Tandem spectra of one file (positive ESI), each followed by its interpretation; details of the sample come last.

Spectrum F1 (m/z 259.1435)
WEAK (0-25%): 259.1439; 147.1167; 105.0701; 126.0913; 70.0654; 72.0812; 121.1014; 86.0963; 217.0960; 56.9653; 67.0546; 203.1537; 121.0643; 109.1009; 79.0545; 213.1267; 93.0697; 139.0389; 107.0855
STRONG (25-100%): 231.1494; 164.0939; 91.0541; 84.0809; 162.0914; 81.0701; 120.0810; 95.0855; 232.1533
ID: Tentative formulas, best first: C15H19N2O2+ (92% of fragment height). If right, neutral C15H18N2O2, [M+H]+. If C15H19N2O2+: peaks explained: 231.1494 C14H19N2O+, 217.0960 C12H13N2O2+, 203.1537 C13H19N2+, 162.0914 C10H12NO+, 147.1167 C11H15+, 126.0913 C7H12NO+, 121.1014 C9H13+, 121.0643 C8H9O+, 120.0810 C8H10N+, 109.1009 C8H13+, 107.0855 C8H11+, 105.0701 C8H9+, 95.0855 C7H11+, 93.0697 C7H9+, 91.0541 C7H7+, 86.0963 C5H12N+, 84.0809 C5H10N+, 81.0701 C6H9+, 79.0545 C6H7+, 72.0812 C4H10N+, 70.0654 C4H8N+, 67.0546 C5H7+. Precursor loses CO to 231.1494, C3H6 to 217.0960. Elutes at 2.7 min.

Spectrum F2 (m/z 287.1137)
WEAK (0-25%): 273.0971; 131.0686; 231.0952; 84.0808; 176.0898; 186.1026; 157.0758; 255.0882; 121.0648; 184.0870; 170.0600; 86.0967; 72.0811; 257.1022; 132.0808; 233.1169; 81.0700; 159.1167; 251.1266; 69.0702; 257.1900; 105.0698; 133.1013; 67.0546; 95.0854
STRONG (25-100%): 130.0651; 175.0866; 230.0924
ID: Tentative composition C14H15N4O3+. Estimated probability 0.88. Elutes at 2.7 min.
Assigned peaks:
- 273.0971 C13H13N4O3+ (loss of CH2)
- 255.0882 C13H11N4O2+ (loss of CH4O)
- 230.0924 C12H12N3O2+ (loss of C2H3NO)
- 186.1026 C11H12N3+ (loss of C3H3NO3)
- 184.0870 C11H10N3+ (loss of C3H5NO3)
- 175.0866 C10H11N2O+ (loss of C4H4N2O2)
- 170.0600 C11H8NO+ (loss of C3H7N3O2)
- 157.0758 C10H9N2+ (loss of C4H6N2O3)
- 130.0651 C9H8N+ (loss of C5H7N3O3)
- 121.0648 C8H9O+ (loss of C6H6N4O2)
- 84.0808 C5H10N+

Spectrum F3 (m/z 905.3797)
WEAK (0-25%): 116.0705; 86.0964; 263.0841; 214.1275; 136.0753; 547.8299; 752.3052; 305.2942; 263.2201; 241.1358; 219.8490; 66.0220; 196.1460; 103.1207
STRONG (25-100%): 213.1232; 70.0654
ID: By mass alone: 116.0705 C5H10NO2+, 86.0964 C5H12N+, 70.0654 C4H8N+. Elutes at 2.8 min.

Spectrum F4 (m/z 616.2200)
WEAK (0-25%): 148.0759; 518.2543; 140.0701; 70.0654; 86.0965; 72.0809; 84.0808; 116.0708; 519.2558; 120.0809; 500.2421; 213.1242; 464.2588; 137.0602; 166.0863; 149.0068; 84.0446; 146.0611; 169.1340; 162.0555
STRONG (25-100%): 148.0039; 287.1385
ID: C26H43NNaO10S2+; most likely C26H43NO10S2 as [M+Na]+. No structure assigned. Likely class: Steroids and steroid derivatives. Estimated probability 0.88. Elutes at 2.9 min.
Assigned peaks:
- 518.2543 C26H41NNaO6S+ (loss of H2O4S)
- 148.0759 C9H10NO+
- 140.0701 C7H10NO2+
- 120.0809 C8H10N+
- 116.0708 C5H10NO2+
- 86.0965 C5H12N+
- 84.0808 C5H10N+
- 72.0809 C4H10N+
- 70.0654 C4H8N+

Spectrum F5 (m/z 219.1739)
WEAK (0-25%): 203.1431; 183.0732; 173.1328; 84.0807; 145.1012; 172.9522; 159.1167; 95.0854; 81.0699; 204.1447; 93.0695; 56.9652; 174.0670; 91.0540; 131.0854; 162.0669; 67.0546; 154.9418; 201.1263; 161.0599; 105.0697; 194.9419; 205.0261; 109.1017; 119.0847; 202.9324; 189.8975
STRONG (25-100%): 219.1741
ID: Precursor loses C2H6O to 173.1328. By mass alone: 173.1328 C13H17+, 159.1167 C12H15+, 145.1012 C11H13+, 131.0854 C10H11+, 109.1017 C8H13+, 105.0697 C8H9+, 95.0854 C7H11+, 93.0695 C7H9+, 91.0540 C7H7+, 81.0699 C6H9+, 67.0546 C5H7+. Elutes at 3.0 min.

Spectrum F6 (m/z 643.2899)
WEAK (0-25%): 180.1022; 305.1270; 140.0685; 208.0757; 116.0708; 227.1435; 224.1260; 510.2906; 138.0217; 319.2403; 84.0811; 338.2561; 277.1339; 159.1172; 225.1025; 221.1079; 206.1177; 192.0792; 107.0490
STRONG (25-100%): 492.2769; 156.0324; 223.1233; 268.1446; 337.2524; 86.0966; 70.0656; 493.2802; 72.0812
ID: By mass alone: 159.1172 C12H15+, 116.0708 C5H10NO2+, 86.0966 C5H12N+, 84.0811 C5H10N+, 72.0812 C4H10N+, 70.0656 C4H8N+. Elutes at 3.0 min.

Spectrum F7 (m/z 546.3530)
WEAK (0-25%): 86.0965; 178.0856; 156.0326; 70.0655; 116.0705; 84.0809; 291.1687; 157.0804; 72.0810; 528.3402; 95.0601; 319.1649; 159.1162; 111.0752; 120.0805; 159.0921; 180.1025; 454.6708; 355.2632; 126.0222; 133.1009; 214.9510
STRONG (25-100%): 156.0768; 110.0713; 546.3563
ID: [M+H]+ of C30H47N3O6; best candidate, uncertain: CC(CCC(=O)O)C1CCC2C3C(O)CC4CC(NC(Cc5cnc[nH]5)C(=O)O)CCC4(C)C3CC(O)C12C. Likely class: Carboxylic acids and derivatives. Estimated probability 0.55. Elutes at 3.0 min.
Chance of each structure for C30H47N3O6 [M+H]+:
- CC(CCC(=O)O)C1CCC2C3C(O)CC4CC(NC(Cc5cnc[nH]5)C(=O)O)CCC4(C)C3CC(O)C12C, p=55%
- other, p=45%
Assigned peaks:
- 546.3563 C30H48N3O6+ (precursor)
- 291.1687 C16H23N2O3+
- 178.0856 C10H12NO2+
- 156.0768 C6H10N3O2+
- 116.0705 C5H10NO2+
- 110.0713 C5H8N3+
- 86.0965 C5H12N+
- 84.0809 C5H10N+
- 72.0810 C4H10N+
- 70.0655 C4H8N+

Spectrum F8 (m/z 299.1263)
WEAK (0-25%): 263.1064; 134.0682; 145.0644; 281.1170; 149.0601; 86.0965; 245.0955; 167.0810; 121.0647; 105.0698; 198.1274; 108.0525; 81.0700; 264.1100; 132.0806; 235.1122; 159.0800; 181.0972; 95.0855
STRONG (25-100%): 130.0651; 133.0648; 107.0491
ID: [M+H]+ of C18H18O4; best candidate, uncertain: Enterolactone, O=C1OCC(Cc2cccc(O)c2)C1Cc1cccc(O)c1. Likely class: Furanoid lignans. Estimated probability 0.52. Elutes at 3.1 min.
Chance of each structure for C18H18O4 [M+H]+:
- Enterolactone, O=C1OCC(Cc2cccc(O)c2)C1Cc1cccc(O)c1, p=52%
- other, p=48%
Assigned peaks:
- 281.1170 C18H17O3+ (loss of H2O)
- 263.1064 C18H15O2+ (loss of 2 H2O)
- 245.0955 C18H13O+ (loss of 3 H2O)
- 149.0601 C9H9O2+ (loss of C9H10O2)
- 145.0644 C10H9O+ (loss of C8H10O3)
- 133.0648 C9H9O+ (loss of C9H10O3)
- 121.0647 C8H9O+ (loss of C10H10O3)
- 107.0491 C7H7O+ (loss of C11H12O3)
- 105.0698 C8H9+ (loss of C10H10O4)

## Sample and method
Sample origin: Mus musculus
Acquired on: Q Exactive
Study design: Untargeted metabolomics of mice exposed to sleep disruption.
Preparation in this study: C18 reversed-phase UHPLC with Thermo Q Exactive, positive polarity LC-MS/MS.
Strain: C57BL/6N
Treatment: sleep disruption (group not specified)
Method: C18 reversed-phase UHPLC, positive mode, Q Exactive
Title: ONR MouseStudy
